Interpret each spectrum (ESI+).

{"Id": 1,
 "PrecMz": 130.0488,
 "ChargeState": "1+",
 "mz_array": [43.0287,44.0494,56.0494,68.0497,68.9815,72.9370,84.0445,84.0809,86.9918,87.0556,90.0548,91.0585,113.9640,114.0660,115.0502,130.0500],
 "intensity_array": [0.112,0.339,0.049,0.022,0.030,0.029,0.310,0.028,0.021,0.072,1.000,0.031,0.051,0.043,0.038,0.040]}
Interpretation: Best ion formula, uncertain: C5H8NO3+. tR 0.4 min.

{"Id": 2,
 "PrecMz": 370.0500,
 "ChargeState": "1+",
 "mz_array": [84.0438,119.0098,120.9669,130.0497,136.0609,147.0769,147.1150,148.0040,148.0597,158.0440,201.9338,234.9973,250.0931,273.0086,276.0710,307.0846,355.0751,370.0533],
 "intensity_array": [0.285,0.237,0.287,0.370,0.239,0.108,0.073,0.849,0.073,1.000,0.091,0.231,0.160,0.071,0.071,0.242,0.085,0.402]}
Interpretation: Assigned ions: 119.0098 C5H4NaO2+, 84.0438 C4H6NO+. Likely adenosine 5'-monophosphate, Nc1ncnc2c1ncn2C1OC(COP(=O)(O)O)C(O)C1O or a close isomer (C10H14N5O7P, [M+Na]+). tR 0.6 min.
Ranked candidates for C10H14N5O7P [M+Na]+: adenosine 5'-monophosphate, Nc1ncnc2c1ncn2C1OC(COP(=O)(O)O)C(O)C1O, p=0.22; 3'-AMP, Nc1ncnc2c1ncn2C1OC(CO)C(OP(=O)(O)O)C1O, p=0.06; Alpha-adenosine monophosphate, Nc1ncnc2ncn(C3OC(COP(=O)(O)O)C(O)C3O)c12, p=0.03; none of these, p=0.69

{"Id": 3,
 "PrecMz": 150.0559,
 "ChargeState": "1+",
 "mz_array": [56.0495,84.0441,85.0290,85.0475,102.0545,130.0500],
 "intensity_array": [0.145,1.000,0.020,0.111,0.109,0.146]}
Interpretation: Best ion formula, uncertain: C5H12NO2S+. tR 0.9 min.

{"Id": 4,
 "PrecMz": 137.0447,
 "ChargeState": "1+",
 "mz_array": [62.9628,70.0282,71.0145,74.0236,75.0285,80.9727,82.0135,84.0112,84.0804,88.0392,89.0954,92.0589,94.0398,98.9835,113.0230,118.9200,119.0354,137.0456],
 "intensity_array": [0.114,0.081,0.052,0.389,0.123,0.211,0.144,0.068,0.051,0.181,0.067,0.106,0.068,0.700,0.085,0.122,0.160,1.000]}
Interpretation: Main product ions: 119.0354 C5H3N4+, 94.0398 C4H4N3+, 70.0282 C3H4NO+. Ion C5H5N4O+, likely [M+H]+ of C5H4N4O; structure open. tR 0.9 min.

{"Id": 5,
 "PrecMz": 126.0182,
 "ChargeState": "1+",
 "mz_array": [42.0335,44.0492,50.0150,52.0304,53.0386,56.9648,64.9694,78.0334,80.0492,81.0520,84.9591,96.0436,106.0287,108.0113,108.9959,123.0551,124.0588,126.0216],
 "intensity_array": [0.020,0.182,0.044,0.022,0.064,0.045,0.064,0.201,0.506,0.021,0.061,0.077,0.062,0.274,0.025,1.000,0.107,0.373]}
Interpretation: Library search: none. No formula scored well. tR 1.0 min.

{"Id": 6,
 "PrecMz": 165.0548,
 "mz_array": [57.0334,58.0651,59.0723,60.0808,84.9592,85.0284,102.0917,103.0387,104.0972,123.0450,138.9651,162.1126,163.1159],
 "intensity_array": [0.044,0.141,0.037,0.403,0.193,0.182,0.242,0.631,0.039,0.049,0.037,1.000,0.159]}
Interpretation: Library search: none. No formula scored well. tR 1.0 min.

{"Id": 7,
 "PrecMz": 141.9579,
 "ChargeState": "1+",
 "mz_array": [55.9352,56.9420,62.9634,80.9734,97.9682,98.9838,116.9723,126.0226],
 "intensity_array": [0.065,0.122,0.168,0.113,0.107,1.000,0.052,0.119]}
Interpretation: Reads as inorganic or metal-containing ion. tR 1.1 min.

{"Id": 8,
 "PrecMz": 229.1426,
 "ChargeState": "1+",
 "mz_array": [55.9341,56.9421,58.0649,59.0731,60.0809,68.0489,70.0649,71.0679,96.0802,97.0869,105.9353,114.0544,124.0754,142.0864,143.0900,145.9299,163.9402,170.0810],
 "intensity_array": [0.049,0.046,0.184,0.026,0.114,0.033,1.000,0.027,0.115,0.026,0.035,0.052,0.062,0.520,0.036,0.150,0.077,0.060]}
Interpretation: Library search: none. No formula scored well. tR 1.2 min.

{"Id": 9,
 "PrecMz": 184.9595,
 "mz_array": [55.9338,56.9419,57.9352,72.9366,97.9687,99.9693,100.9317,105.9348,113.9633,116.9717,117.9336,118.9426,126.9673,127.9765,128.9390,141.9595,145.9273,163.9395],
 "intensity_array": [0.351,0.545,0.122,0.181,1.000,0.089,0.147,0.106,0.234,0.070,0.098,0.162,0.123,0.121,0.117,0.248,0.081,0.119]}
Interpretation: Reads as inorganic or metal-containing ion. tR 1.8 min.

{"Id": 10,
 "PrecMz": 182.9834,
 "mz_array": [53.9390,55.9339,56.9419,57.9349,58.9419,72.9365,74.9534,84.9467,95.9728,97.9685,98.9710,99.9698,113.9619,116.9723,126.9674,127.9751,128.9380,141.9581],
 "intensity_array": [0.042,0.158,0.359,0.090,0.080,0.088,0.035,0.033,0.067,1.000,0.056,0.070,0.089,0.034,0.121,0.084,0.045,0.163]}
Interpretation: Reads as inorganic or metal-containing ion. tR 2.4 min.

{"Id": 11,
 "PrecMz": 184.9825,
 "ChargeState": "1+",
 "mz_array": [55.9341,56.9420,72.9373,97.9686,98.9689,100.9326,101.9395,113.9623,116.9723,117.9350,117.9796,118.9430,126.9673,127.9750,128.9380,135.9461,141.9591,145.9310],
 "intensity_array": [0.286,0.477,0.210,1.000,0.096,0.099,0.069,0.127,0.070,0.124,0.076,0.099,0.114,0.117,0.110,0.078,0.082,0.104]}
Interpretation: Reads as inorganic or metal-containing ion. tR 2.6 min.

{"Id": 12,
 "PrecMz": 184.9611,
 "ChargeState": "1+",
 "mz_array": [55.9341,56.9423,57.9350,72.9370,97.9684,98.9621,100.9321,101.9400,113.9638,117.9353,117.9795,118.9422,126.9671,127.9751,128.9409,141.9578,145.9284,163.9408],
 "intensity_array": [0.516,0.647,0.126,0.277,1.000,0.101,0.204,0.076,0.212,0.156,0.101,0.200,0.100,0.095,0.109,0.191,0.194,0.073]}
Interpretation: Reads as inorganic or metal-containing ion. tR 2.9 min.

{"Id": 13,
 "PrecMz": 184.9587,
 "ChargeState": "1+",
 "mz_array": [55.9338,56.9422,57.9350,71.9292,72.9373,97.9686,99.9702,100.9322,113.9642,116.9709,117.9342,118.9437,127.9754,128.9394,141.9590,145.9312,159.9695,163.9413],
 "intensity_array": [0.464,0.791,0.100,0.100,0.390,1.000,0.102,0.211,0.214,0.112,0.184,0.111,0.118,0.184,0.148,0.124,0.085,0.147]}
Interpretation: Reads as inorganic or metal-containing ion. tR 3.1 min.

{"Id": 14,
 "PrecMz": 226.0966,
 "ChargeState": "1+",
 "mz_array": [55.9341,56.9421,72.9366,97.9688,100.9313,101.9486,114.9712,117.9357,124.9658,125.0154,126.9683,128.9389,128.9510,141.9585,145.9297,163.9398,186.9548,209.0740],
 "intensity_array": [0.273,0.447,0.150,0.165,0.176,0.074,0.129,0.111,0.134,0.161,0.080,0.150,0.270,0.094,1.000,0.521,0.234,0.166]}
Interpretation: Ion formula C12H17ClNO+; adduct and structure open. This scan alone may not settle the call. Much of the strong signal is not assigned to this ion. tR 3.9 min.

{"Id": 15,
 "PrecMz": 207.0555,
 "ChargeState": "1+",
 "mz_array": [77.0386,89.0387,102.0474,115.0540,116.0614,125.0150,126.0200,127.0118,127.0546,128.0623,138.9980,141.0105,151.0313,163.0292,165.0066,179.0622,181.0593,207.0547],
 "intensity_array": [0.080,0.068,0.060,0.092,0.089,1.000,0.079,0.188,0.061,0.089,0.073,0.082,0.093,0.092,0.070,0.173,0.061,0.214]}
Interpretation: Fragment formulas: 179.0622 C11H12Cl+, 125.0150 C7H6Cl+. Best ion formula, uncertain: C12H12ClO+. May be an in-source fragment. tR 4.0 min.

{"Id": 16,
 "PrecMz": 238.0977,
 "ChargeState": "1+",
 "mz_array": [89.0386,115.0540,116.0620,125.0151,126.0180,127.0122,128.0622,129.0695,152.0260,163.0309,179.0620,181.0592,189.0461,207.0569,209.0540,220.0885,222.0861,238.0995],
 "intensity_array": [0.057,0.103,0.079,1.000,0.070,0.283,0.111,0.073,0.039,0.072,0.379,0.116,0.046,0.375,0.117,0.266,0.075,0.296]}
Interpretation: Likely Ketamine, CNC1(c2ccccc2Cl)CCCCC1=O or a close isomer (C13H16ClNO, [M+H]+). tR 4.1 min.
Ranked candidates for C13H16ClNO [M+H]+: Ketamine, CNC1(c2ccccc2Cl)CCCCC1=O, p=0.41; 1-(2-chlorophenyl)-2-methyliminocyclohexan-1-ol, CN=C1CCCCC1(O)c1ccccc1Cl, p=0.16; 2-(2-chlorophenyl)-3-(methylamino)cyclohexan-1-one, CNC1CCCC(=O)C1c1ccccc1Cl, p=0.04; none of these, p=0.39

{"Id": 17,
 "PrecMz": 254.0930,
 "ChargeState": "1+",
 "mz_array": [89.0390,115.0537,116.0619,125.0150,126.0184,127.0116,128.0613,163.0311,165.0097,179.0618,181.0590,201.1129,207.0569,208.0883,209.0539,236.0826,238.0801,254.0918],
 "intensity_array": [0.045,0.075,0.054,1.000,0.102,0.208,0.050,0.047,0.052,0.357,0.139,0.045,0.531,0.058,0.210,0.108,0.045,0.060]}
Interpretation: [M+H]+ of C13H16ClNO2; best candidate, uncertain: 2-(2-chlorophenyl)-2-[hydroxy(methyl)amino]cyclohexan-1-one, CN(O)C1(c2ccccc2Cl)CCCCC1=O. Class: Benzene and substituted derivatives. tR 5.3 min.
Ranked candidates for C13H16ClNO2 [M+H]+: 2-(2-chlorophenyl)-2-[hydroxy(methyl)amino]cyclohexan-1-one, CN(O)C1(c2ccccc2Cl)CCCCC1=O, p=0.52; Cyclohexanone, 2-(2-chlorophenyl)-6-hydroxy-2-(methylamino), CNC1(c2ccccc2Cl)CCCC(O)C1=O, p=0.14; none of these, p=0.34

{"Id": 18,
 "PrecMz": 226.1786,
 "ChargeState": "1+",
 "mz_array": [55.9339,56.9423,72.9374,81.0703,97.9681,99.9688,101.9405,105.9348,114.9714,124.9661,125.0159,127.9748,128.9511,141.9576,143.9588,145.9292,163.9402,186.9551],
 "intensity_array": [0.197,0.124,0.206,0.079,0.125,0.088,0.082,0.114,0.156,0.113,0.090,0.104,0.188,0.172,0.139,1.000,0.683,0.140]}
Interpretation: Reads as inorganic or metal-containing ion. tR 6.0 min.

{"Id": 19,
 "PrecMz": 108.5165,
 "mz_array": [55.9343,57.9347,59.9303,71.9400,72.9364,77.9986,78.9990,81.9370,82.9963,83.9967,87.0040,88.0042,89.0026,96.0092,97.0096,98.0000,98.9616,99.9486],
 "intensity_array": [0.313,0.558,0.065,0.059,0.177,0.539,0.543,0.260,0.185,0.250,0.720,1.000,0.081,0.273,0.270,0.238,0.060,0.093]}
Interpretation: Reads as inorganic or metal-containing ion. This scan alone may not settle the call. tR 6.2 min.

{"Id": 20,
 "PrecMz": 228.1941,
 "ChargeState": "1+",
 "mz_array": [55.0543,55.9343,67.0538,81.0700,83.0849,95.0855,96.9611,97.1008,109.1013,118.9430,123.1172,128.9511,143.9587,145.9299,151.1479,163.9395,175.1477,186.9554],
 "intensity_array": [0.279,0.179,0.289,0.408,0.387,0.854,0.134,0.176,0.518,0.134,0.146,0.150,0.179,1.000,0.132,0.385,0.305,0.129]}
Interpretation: Reads as inorganic or metal-containing ion. tR 6.5 min.

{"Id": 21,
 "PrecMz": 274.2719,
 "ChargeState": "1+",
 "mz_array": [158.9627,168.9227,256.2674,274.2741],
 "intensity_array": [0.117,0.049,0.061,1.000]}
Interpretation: Best ion formula, uncertain: C16H36NO2+. tR 6.7 min.

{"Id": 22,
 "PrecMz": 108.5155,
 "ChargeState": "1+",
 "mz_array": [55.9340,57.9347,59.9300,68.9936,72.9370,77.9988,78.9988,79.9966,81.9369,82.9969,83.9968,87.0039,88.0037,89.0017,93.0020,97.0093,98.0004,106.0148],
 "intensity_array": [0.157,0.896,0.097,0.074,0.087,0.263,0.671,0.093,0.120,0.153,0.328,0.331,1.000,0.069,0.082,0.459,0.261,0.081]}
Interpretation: Reads as inorganic or metal-containing ion. This scan alone may not settle the call. tR 7.2 min.

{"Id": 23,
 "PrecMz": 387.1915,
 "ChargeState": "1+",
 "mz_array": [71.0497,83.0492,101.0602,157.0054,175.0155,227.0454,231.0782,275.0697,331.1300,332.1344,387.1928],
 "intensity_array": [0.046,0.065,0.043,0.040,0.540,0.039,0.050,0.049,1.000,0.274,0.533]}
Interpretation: Best ion formula, uncertain: C19H32O6P+. tR 7.4 min.
Ranked candidates for C19H31O6P [M+H]+: CC(C)(C)c1ccc(OP2(=O)OCC(CO)(CO)CO2)c(C(C)(C)C)c1 (in silico), p=0.18; none of these, p=0.82

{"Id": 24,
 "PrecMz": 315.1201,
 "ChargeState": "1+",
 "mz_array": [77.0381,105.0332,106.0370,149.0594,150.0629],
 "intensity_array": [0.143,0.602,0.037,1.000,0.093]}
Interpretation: Main product ions: 149.0594 C9H9O2+, 105.0332 C7H5O+, 77.0381 C6H5+. Likely Diethylene glycol dibenzoate, O=C(OCCOCCOC(=O)c1ccccc1)c1ccccc1 or a close isomer (C18H18O5, [M+H]+). tR 7.6 min.
Ranked candidates for C18H18O5 [M+H]+: Diethylene glycol dibenzoate, O=C(OCCOCCOC(=O)c1ccccc1)c1ccccc1, p=0.42; none of these, p=0.58

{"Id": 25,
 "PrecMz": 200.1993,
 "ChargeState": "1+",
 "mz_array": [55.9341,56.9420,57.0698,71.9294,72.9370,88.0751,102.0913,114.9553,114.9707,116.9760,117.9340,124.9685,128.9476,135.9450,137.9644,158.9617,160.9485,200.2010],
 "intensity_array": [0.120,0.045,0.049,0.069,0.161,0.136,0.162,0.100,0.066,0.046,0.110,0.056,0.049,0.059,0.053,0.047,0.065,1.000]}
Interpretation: Best ion formula, uncertain: C12H26NO+. This spectrum alone may not be enough to confirm it. tR 8.0 min.

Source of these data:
Species: Mus musculus
Acquired on: impact II
Method: reversed-phase C18, positive mode, Impact II QTOF
Data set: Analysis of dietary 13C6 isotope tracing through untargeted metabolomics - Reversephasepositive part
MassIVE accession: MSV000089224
